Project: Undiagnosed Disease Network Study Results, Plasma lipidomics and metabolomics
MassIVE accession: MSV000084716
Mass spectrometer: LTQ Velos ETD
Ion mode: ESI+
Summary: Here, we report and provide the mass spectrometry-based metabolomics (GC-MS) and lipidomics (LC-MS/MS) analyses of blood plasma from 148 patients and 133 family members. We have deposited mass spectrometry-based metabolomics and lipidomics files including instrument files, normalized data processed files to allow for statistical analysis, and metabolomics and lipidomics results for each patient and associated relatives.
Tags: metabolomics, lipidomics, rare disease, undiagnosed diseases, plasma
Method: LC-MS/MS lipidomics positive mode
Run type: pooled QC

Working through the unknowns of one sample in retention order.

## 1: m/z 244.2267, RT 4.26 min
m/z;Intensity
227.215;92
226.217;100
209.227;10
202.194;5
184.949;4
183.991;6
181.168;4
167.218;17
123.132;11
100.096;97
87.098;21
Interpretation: Composition C14H30NO2+; not identified further.

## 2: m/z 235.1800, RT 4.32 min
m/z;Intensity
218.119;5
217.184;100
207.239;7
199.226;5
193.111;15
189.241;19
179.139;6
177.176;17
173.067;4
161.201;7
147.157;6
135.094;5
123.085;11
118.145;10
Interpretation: Best ion formula, uncertain: C14H23N2O+. A better scan would help confirm this. Much of the strong signal is not assigned to this ion.

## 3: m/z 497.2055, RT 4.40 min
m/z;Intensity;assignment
447.169;12;C20H33O7P2+ (loss of CH6O2)
440.131;5;
419.219;16;
401.208;52;C20H34O6P+ (loss of CH5O3P)
391.107;6;
370.186;4;
301.156;36;C15H26O4P+
245.094;100;C11H18O4P+
241.062;13;C11H14O4P+
197.057;49;C6H14O5P+
189.031;18;C7H10O4P+
167.047;8;C5H12O4P+
149.036;6;C5H10O3P+
97.005;17;CH6O3P+
Interpretation: Best ion formula, uncertain: C21H39O9P2+.

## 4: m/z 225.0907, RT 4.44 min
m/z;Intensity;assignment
225.091;58;C15H13O2+ (precursor)
197.096;100;C14H13O+ (loss of CO)
165.070;23;C13H9+ (loss of C2H4O2)
105.033;6;C7H5O+
Interpretation: Tentatively methyl 2-hydroxy-2,2-diphenylacetate, COC(=O)C(O)(c1ccccc1)c1ccccc1 (C15H14O3, [M+H-H2O]+).
Structure candidates for C15H14O3 [M+H-H2O]+, most likely first: methyl 2-hydroxy-2,2-diphenylacetate, COC(=O)C(O)(c1ccccc1)c1ccccc1: 0.69; not listed: 0.31

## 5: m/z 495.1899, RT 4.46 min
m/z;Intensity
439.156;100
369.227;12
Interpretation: Unknown.

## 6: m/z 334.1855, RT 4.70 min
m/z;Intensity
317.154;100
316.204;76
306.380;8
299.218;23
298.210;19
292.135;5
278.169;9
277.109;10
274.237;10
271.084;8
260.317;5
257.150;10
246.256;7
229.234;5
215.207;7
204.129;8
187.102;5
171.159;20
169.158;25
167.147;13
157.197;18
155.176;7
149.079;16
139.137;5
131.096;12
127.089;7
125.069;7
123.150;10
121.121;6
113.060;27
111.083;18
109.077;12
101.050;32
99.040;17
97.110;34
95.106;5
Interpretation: Composition C15H28NO7+; not identified further. A better scan would help confirm this. Much of the strong signal is not assigned to this ion.

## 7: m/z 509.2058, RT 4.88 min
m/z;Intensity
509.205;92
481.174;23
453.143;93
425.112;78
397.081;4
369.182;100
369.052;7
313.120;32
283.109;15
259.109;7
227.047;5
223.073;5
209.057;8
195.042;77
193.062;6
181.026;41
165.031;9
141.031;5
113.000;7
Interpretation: Tentative formulas, best first: C22H39O9P2+ (97% of fragment height). The first would be C22H38O9P2 as [M+H]+. If C22H39O9P2+: fragments: 481.174 C20H35O9P2+, 453.143 C18H31O9P2+, 425.112 C16H27O9P2+, 397.081 C14H23O9P2+, 369.182 C19H30O5P+, 313.120 C15H22O5P+, 283.109 C14H20O4P+, 259.109 C12H20O4P+, 227.047 C10H12O4P+, 223.073 C8H16O5P+, 209.057 C7H14O5P+, 195.042 C6H12O5P+, 193.062 C7H14O4P+, 181.026 C5H10O5P+, 165.031 C5H10O4P+, 141.031 C3H10O4P+, 113.000 CH6O4P+. Precursor loses C2H4 to 481.174, C4H8 to 453.143.

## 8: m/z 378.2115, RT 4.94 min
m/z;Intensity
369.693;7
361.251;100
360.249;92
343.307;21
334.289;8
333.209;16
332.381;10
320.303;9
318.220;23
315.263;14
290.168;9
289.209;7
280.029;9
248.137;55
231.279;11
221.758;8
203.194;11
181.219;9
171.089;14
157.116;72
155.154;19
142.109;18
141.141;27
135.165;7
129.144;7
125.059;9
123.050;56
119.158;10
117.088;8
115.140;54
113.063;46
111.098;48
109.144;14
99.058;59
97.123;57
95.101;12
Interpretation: Best ion formula, uncertain: C17H32NO8+. A better scan would help confirm this. Much of the strong signal is not assigned to this ion.

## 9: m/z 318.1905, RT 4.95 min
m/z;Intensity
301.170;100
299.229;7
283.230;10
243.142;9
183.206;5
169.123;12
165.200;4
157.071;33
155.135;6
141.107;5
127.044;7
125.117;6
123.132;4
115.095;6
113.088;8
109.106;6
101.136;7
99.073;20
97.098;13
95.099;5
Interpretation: Composition C15H28NO6+; not identified further. A better scan would help confirm this. Much of the strong signal is not assigned to this ion.

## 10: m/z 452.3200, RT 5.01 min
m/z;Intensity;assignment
317.195;64;
273.169;8;
261.133;10;
255.159;38;
217.107;38;C10H17O5+
173.081;9;C8H13O4+
163.133;100;C8H19O3+
157.086;17;C8H13O3+
155.070;49;C8H11O3+
145.122;67;C8H17O2+
111.044;6;C6H7O2+
107.070;9;C4H11O3+
Interpretation: [M+NH4]+ of C22H42O8, probably Bis[2-(2-butoxyethoxy)ethyl] hexandioate, CCCCOCCOCCOC(=O)CCCCC(=O)OCCOCCOCCCC.
Structure candidates for C22H42O8 [M+NH4]+, most likely first: Bis[2-(2-butoxyethoxy)ethyl] hexandioate, CCCCOCCOCCOC(=O)CCCCC(=O)OCCOCCOCCCC: 0.72; bis[2-[2-(2-methylpropoxy)ethoxy]ethyl] hexanedioate, CC(C)COCCOCCOC(=O)CCCCC(=O)OCCOCCOCC(C)C: 0.07; bis[2-(2-butoxyethoxy)ethyl] 3-methylpentanedioate, CCCCOCCOCCOC(=O)CC(C)CC(=O)OCCOCCOCCCC: 0.03; not listed: 0.18

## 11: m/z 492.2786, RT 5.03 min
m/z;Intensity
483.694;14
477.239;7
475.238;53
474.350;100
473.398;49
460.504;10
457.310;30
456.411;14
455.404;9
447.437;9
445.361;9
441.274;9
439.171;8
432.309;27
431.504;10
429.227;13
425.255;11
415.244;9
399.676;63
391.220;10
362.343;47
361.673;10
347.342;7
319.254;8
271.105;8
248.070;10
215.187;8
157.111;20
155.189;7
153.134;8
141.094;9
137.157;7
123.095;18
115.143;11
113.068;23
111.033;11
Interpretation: Composition C23H42NO10+; not identified further. A better scan would help confirm this. Much of the strong signal is not assigned to this ion.

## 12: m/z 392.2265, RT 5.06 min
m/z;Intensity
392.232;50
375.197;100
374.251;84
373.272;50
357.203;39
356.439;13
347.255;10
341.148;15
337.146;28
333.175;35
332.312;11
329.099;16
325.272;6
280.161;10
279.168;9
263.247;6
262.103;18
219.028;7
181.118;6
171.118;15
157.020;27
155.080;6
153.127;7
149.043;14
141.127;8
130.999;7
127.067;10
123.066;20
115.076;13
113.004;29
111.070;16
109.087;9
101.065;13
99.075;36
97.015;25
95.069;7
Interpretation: Best ion formula, uncertain: C18H34NO8+. A better scan would help confirm this.

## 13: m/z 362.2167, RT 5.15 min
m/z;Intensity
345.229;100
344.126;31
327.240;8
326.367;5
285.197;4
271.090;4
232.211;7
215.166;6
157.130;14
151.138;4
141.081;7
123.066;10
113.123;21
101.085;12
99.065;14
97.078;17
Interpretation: Composition C17H32NO7+; not identified further. A better scan would help confirm this. Much of the strong signal is not assigned to this ion.

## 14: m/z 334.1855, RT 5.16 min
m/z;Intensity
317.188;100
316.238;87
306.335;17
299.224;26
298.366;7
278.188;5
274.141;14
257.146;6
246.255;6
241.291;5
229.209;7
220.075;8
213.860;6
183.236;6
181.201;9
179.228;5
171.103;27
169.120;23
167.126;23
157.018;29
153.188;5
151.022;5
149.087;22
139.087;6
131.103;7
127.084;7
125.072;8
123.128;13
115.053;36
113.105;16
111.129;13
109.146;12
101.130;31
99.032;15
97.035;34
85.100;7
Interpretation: Composition C15H28NO7+; not identified further. A better scan would help confirm this. Much of the strong signal is not assigned to this ion.

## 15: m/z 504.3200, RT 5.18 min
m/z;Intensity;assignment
487.298;19;C29H44O4P+ (loss of NH3)
431.234;59;C25H36O4P+ (loss of C4H11N)
375.171;100;C21H28O4P+
319.107;6;
169.085;5;
133.086;4;
127.075;5;
125.059;5;
123.080;13;C8H11O+
121.101;5;C9H13+
115.075;9;
113.059;18;
111.080;5;C7H11O+
111.044;6;
109.065;6;C7H9O+
101.060;6;
99.080;4;C6H11O+
99.044;16;
97.064;19;C6H9O+
Interpretation: Tentatively CC(C)(C)c1cc2c(c(C(C)(C)C)c1)OP(=O)(O)Oc1c(cc(C(C)(C)C)cc1C(C)(C)C)C2 (C29H43O4P, [M+NH4]+). A better scan would help confirm this.
Structure candidates for C29H43O4P [M+NH4]+, most likely first: CC(C)(C)c1cc2c(c(C(C)(C)C)c1)OP(=O)(O)Oc1c(cc(C(C)(C)C)cc1C(C)(C)C)C2: 0.56; not listed: 0.44
